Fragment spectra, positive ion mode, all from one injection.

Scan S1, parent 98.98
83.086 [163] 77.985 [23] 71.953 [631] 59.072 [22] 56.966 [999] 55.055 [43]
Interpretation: Likely inorganic or metal-containing ion. Retention time: 11.2 min.

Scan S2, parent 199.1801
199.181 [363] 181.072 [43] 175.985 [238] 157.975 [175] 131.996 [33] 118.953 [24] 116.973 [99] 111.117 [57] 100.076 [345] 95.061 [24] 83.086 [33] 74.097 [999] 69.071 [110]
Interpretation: Small ions: 111.117 C8H15+, 74.097 C4H12N+, 69.071 C5H9+. Retention time: 11.0 min.

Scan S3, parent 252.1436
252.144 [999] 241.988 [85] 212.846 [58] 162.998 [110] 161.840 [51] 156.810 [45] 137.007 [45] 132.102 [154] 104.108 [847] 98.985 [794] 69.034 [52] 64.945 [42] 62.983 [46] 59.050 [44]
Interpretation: Small ions: 104.108 C5H14NO+, 69.034 C4H5O+, 59.050 C3H7O+. Retention time: 11.1 min.

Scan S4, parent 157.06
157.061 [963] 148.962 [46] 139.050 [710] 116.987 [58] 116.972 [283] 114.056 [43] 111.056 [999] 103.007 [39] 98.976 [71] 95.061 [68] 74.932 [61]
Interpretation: Small ions: 139.050 C6H7N2O2+, 111.056 C5H7N2O+, 95.061 C5H7N2+. Retention time: 11.3 min.

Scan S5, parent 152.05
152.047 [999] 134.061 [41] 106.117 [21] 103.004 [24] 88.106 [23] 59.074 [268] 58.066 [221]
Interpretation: Small ions: 58.066 C3H8N+. Retention time: 11.0 min.

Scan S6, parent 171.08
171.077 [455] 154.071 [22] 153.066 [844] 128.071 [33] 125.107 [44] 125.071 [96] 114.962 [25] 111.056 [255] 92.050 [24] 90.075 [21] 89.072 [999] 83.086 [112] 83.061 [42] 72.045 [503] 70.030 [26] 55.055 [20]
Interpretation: Small ions: 83.086 C6H11+. Retention time: 11.1 min.

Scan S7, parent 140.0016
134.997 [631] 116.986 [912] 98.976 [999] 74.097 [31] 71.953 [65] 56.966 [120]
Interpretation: Likely inorganic or metal-containing ion. Retention time: 11.3 min.

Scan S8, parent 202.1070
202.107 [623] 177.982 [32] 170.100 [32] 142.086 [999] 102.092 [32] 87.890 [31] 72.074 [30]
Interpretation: No confident match or formula. Retention time: 11.1 min.

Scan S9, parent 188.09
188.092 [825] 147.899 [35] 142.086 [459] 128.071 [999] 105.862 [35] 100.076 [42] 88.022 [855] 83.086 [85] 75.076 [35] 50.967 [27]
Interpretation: No confident match or formula. Retention time: 11.0 min.

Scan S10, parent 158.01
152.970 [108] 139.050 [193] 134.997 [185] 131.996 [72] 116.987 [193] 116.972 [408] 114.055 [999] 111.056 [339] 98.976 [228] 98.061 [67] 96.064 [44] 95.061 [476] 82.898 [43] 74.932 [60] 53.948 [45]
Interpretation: Likely inorganic or metal-containing ion. This scan alone may not settle the call. Retention time: 11.0 min.

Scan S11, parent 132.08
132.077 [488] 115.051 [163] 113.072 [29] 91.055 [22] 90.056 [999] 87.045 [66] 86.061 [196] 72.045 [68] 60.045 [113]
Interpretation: Small ions: 87.045 C4H7O2+. Retention time: 11.0 min.

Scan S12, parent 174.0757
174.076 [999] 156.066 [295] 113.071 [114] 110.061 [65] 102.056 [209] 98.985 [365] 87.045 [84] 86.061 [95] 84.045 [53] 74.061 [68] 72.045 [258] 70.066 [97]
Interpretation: Small ions: 113.071 C5H9N2O+, 102.056 C4H8NO2+, 72.045 C3H6NO+. Retention time: 11.2 min.

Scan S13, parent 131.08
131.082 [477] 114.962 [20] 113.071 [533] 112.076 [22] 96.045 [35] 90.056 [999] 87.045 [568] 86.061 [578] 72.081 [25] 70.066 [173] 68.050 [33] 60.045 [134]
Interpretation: Small ions: 113.071 C5H9N2O+. Retention time: 11.1 min.

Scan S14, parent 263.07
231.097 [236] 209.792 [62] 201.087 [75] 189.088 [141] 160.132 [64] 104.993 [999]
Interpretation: Unassigned. Retention time: 11.3 min.

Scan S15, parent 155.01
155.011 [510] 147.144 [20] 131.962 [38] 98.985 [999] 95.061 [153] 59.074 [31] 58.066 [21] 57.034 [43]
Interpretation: No annotation. Retention time: 11.2 min.

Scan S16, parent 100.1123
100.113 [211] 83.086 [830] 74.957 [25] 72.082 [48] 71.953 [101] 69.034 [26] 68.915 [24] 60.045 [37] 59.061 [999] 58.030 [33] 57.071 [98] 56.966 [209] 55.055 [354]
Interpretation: Small ions: 83.086 C6H11+, 57.071 C4H9+, 55.055 C4H7+. Retention time: 11.3 min.

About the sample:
Sample origin: Microbacterium_sp
Instrument: Q Exactive
Preparation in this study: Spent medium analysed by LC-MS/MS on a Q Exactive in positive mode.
Strain: URHA0036
Material: spent medium
Treatment: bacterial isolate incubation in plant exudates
Method: Q Exactive, positive mode, LC-MS/MS
Study: Avena isolates exudates uptake
